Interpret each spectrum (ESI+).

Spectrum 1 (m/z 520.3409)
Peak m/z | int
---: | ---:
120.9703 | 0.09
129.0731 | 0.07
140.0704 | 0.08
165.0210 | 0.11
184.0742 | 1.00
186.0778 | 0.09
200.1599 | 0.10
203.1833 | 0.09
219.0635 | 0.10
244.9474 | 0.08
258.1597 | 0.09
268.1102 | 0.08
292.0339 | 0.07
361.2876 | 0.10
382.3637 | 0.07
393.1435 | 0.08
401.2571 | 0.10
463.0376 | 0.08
Best ion formula, uncertain: C26H51NO7P+. Likely class: Glycerophospholipids. Eluted at 6.5 min.
Peak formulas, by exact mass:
361.2876: C20H42O3P+
268.1102: C13H19NO3P+
219.0635: C5H16O7P+
184.0742: C5H15NO4P+
140.0704: C7H10NO2+

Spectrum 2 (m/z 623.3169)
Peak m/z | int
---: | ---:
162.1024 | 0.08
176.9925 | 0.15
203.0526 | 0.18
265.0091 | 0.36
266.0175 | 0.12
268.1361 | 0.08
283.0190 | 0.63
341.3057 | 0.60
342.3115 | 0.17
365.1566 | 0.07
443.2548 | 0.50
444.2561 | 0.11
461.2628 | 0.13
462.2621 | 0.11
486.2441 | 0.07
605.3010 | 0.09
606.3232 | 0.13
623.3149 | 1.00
Probably LPI 18:0, C27H53O12P, as [M+Na]+. Eluted at 7.3 min.
Peak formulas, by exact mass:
623.3149: C27H53NaO12P+ (precursor)
462.2621: C26H38O7+•
461.2628: C21H43NaO7P+
443.2548: C21H41NaO6P+
365.1566: C12H30O10P+
341.3057: C21H41O3+
283.0190: C6H13NaO9P+
203.0526: C6H12NaO6+
176.9925: C3H7NaO5P+

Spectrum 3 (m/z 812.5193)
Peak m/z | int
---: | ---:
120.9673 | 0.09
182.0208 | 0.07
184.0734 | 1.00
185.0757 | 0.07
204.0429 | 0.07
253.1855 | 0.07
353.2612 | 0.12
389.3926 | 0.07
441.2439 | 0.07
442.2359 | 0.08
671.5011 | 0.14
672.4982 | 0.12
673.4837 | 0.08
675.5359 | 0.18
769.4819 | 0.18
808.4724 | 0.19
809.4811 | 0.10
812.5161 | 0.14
Best ion formula, uncertain: C47H75NO8P+. Eluted at 8.4 min.
Peak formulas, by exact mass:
812.5161: C47H75NO8P+ (precursor)
769.4819: C45H70O8P+
675.5359: C45H71O4+
441.2439: C30H33O3+
204.0429: C7H11NO4P+
184.0734: C5H15NO4P+
182.0208: C4H9NO5P+

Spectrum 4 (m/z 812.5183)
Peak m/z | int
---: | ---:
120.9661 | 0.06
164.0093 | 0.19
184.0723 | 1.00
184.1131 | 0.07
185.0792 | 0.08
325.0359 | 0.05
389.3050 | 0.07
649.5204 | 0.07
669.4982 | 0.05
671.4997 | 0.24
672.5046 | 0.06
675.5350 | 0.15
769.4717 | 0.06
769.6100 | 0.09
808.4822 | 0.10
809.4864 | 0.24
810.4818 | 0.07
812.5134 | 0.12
Best ion formula, uncertain: C45H76NNaO8P+. Eluted at 8.6 min.
Peak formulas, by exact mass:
812.5134: C45H76NNaO8P+ (precursor)
185.0792: C7H14NaO4+
184.1131: C13H14N+
164.0093: C2H8NNaO4P+

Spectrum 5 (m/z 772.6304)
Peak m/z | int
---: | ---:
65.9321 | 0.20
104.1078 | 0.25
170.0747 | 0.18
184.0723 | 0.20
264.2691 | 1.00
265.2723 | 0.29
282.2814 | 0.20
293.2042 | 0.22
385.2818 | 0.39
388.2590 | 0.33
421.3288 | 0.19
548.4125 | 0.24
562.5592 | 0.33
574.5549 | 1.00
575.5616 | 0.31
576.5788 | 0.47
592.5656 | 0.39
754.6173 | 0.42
Ion C44H86NO9+, likely [M+H]+ of C44H85NO9; structure open. Eluted at 8.7 min.
Peak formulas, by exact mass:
754.6173: C44H84NO8+
592.5656: C38H74NO3+
574.5549: C38H72NO2+
562.5592: C37H72NO2+
548.4125: C29H58NO8+
421.3288: C26H45O4+
388.2590: C24H36O4+•
264.2691: C18H34N+
184.0723: C9H12O4+•
104.1078: C5H14NO+

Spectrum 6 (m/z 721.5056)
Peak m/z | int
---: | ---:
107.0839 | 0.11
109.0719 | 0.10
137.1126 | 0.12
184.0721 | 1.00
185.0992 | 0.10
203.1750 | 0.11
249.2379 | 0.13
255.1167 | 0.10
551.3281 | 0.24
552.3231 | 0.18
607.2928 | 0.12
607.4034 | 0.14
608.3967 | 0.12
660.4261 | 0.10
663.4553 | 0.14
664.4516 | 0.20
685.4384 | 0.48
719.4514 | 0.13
Best ion formula, uncertain: C44H70N2O4P+. This ion alone may not settle the call. Eluted at 9.6 min.

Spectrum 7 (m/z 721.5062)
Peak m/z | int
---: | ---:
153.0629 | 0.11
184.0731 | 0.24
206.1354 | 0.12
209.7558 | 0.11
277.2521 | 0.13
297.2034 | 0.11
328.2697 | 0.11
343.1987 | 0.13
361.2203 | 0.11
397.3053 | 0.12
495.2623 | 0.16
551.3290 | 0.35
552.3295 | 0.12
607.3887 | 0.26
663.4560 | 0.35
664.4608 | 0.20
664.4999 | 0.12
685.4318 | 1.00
Best ion formula, uncertain: C44H70N2O4P+. This ion alone may not settle the call. Eluted at 9.7 min.

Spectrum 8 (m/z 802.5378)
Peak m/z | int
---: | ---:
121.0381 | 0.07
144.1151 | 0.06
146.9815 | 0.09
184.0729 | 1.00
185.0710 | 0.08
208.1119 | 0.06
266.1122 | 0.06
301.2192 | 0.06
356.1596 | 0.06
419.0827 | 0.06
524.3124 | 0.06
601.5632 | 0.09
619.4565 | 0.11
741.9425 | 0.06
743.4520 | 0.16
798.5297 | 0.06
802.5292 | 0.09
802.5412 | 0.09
Best ion formula, uncertain: C46H77NO8P+. Likely class: Glycerophospholipids. Eluted at 9.8 min.
Peak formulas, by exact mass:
802.5412: C46H77NO8P+ (precursor)
802.5292: C46H77NO8P+ (precursor)
524.3124: C28H47NO6P+
208.1119: C15H14N+
184.0729: C5H15NO4P+

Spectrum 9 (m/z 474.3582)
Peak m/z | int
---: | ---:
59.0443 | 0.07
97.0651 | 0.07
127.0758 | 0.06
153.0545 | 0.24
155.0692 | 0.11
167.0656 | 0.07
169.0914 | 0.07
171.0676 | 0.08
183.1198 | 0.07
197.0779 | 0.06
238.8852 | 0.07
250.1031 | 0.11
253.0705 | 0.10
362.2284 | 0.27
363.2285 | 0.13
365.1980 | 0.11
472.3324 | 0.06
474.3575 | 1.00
Best ion formula, uncertain: C29H48NO4+. Eluted at 9.8 min.

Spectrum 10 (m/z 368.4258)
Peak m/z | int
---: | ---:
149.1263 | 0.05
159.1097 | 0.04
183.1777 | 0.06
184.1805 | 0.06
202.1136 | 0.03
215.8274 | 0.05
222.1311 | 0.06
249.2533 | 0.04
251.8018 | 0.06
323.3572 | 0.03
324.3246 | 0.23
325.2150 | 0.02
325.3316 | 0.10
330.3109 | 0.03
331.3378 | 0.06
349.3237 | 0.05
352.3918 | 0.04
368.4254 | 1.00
Best ion formula, uncertain: C25H54N+. This scan alone may not settle the call. Eluted at 10.0 min.

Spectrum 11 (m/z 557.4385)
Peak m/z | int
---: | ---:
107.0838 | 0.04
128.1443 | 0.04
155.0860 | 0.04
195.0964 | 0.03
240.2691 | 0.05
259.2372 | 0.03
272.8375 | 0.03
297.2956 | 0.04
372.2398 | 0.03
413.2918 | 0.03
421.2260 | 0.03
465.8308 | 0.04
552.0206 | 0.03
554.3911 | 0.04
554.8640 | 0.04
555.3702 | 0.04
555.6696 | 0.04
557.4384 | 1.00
Best ion formula, uncertain: C30H62NaO7+. This ion alone may not settle the call. Eluted at 10.1 min.

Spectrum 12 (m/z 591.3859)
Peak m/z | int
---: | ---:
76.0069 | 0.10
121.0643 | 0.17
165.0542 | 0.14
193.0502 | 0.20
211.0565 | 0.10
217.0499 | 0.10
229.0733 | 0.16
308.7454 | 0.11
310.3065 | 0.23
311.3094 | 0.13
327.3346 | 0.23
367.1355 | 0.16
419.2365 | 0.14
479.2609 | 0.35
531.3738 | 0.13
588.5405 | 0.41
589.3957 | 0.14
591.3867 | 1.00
Best ion formula, uncertain: C34H55O8+. This scan alone may not settle the call. Eluted at 10.1 min.

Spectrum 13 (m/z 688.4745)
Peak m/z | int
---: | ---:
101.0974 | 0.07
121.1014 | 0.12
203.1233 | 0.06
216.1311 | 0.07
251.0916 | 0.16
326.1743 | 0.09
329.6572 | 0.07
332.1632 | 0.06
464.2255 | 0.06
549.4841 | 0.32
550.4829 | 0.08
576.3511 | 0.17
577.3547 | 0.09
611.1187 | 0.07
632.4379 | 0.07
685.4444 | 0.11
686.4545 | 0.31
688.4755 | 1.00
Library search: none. No confident formula. Low-mass fragments fit 121.1014 C9H13+. Eluted at 10.3 min.

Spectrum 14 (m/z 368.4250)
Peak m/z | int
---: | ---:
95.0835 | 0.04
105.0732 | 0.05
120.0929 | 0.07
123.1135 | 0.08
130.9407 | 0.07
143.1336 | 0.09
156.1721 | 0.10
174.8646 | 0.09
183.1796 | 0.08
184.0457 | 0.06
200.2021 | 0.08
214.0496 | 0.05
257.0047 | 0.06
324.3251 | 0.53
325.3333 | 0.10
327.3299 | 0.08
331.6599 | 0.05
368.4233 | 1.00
Best ion formula, uncertain: C25H54N+. This scan alone may not settle the call. Eluted at 10.5 min.

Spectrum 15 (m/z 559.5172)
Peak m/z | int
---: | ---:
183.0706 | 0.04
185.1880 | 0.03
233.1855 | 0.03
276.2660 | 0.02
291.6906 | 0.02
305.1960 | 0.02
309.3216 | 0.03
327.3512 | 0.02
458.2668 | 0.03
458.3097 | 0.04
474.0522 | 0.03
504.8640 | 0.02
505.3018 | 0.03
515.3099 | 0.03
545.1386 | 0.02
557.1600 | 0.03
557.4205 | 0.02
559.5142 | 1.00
Best ion formula, uncertain: C34H68N2NaO2+. This ion alone may not settle the call. Eluted at 10.6 min.

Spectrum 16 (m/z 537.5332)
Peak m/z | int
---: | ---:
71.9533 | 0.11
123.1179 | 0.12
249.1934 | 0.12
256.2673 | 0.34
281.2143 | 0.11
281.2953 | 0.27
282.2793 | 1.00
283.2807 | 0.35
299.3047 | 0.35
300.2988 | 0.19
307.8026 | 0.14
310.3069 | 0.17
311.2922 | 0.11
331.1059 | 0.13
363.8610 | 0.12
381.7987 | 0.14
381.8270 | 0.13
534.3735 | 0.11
Best ion formula, uncertain: C34H69N2O2+. Some main peaks are unassigned, so the spectrum may be mixed. Eluted at 10.6 min.

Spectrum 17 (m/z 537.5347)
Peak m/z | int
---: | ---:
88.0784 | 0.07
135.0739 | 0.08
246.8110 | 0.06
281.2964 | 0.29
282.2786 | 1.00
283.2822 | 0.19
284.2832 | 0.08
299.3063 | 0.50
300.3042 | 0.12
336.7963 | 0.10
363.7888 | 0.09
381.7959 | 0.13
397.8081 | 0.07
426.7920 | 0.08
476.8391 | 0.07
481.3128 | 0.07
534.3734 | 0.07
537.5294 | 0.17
Ion C34H69N2O2+, likely [M+H]+ of C34H68N2O2; structure open. Likely class: Fatty Acyls. Eluted at 10.6 min.
Chance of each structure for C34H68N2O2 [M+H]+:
N-[2-(hexadecanoylamino)ethyl]hexadecanamide, CCCCCCCCCCCCCCCC(=O)NCCNC(=O)CCCCCCCCCCCCCCC: 0.38
2-hexyl-N-[2-(2-hexyldecanoylamino)ethyl]decanamide, CCCCCCCCC(CCCCCC)C(=O)NCCNC(=O)C(CCCCCC)CCCCCCCC: 0.05
none of these: 0.57
Peak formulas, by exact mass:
537.5294: C34H69N2O2+ (precursor)
299.3063: C18H39N2O+
282.2786: C18H36NO+
281.2964: C18H37N2+

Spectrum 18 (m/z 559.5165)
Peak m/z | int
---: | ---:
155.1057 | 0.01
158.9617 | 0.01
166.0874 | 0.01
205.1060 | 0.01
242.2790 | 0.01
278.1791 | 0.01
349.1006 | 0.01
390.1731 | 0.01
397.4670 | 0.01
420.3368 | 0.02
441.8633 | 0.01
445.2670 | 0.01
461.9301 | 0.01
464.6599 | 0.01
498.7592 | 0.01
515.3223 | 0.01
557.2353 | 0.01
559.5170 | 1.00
Best ion formula, uncertain: C34H68N2NaO2+. This ion alone may not settle the call. Eluted at 10.7 min.

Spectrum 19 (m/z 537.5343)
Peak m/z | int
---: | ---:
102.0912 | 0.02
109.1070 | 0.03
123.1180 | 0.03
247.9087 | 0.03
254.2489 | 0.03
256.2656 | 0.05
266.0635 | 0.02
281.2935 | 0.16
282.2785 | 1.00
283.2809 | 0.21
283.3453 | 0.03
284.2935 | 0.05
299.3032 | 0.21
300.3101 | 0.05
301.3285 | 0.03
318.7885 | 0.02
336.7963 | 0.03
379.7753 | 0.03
Best ion formula, uncertain: C34H69N2O2+. This scan alone may not settle the call. Eluted at 10.7 min.
Chance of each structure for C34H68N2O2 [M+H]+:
N-[2-(hexadecanoylamino)ethyl]hexadecanamide, CCCCCCCCCCCCCCCC(=O)NCCNC(=O)CCCCCCCCCCCCCCC: 0.22
2-hexyl-N-[2-(2-hexyldecanoylamino)ethyl]decanamide, CCCCCCCCC(CCCCCC)C(=O)NCCNC(=O)C(CCCCCC)CCCCCCCC: 0.06
none of these: 0.72
Peak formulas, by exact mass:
284.2935: C18H38NO+
282.2785: C18H36NO+
281.2935: C18H37N2+

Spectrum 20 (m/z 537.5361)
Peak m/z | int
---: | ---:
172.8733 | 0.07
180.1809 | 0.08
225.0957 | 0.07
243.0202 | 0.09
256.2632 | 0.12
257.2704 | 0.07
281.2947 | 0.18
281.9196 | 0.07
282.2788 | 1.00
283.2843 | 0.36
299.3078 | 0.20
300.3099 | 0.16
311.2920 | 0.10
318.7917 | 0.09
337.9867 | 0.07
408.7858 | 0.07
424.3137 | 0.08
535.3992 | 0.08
Best ion formula, uncertain: C34H69N2O2+. Eluted at 10.9 min.
Chance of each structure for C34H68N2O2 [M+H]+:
N-[2-(hexadecanoylamino)ethyl]hexadecanamide, CCCCCCCCCCCCCCCC(=O)NCCNC(=O)CCCCCCCCCCCCCCC: 0.29
none of these: 0.71
Peak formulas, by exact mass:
282.2788: C18H36NO+
281.2947: C18H37N2+
256.2632: C16H34NO+

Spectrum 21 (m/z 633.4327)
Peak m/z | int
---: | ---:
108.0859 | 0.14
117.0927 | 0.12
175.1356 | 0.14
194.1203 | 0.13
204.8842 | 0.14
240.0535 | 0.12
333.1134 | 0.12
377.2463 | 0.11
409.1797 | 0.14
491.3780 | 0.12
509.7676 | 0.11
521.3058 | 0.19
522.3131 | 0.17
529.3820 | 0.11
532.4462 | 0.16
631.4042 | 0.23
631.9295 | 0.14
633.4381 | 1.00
Best ion formula, uncertain: C35H62NaO8+. This scan alone may not settle the call. Eluted at 10.9 min.

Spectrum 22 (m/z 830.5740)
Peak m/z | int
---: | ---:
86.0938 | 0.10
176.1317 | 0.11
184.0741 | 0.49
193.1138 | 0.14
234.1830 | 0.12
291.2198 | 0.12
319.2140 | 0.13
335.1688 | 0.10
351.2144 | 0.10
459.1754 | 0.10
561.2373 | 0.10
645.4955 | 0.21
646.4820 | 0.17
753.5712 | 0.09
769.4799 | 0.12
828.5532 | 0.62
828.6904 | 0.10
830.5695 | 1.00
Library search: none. No confident formula. Eluted at 11.3 min.

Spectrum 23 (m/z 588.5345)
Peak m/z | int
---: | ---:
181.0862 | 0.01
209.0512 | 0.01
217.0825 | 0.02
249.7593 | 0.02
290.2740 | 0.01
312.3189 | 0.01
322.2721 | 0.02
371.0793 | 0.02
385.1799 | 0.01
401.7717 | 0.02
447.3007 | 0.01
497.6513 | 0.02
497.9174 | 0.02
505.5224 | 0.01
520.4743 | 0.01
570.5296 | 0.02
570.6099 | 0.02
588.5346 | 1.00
Best ion formula, uncertain: C36H71NNaO3+. This ion alone may not settle the call. Eluted at 11.3 min.

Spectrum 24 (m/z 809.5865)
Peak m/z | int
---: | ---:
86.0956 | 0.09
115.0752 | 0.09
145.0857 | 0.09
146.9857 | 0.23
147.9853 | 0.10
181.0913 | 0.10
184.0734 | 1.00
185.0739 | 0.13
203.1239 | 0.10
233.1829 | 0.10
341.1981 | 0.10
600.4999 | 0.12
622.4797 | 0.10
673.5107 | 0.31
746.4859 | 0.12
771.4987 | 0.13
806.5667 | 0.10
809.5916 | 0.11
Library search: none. No confident formula. Low-mass fragments fit 86.0956 C5H12N+. Eluted at 12.5 min.

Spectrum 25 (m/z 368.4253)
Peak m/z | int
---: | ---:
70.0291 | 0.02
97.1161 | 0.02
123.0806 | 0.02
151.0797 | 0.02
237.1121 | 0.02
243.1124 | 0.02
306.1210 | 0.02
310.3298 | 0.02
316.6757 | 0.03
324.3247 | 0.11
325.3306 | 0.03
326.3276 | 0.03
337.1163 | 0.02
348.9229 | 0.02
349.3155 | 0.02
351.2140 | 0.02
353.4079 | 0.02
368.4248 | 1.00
Best ion formula, uncertain: C25H54N+. This scan alone may not settle the call. Eluted at 12.6 min.

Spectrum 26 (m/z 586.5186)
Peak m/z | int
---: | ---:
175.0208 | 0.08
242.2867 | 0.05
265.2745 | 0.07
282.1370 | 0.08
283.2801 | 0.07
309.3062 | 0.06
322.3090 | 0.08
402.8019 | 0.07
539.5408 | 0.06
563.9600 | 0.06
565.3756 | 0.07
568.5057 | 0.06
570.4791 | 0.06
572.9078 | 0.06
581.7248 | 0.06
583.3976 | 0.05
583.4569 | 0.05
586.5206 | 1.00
Best ion formula, uncertain: C36H69NNaO3+. This ion alone may not settle the call. Eluted at 12.8 min.

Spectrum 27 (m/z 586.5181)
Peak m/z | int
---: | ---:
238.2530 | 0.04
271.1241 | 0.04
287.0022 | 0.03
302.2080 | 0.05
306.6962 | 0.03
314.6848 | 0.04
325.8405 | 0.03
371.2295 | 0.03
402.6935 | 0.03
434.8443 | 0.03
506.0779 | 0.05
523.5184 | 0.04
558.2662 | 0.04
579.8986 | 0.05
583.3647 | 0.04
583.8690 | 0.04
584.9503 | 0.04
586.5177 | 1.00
Best ion formula, uncertain: C36H69NNaO3+. This ion alone may not settle the call. Eluted at 12.8 min.

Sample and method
Organism or sample type: Mus musculus
Instrument: maXis
Health: healthy
Sex: female
Method: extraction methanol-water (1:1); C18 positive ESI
Genotype: specific pathogen free
Extract: methanol-water (1:1)
Study: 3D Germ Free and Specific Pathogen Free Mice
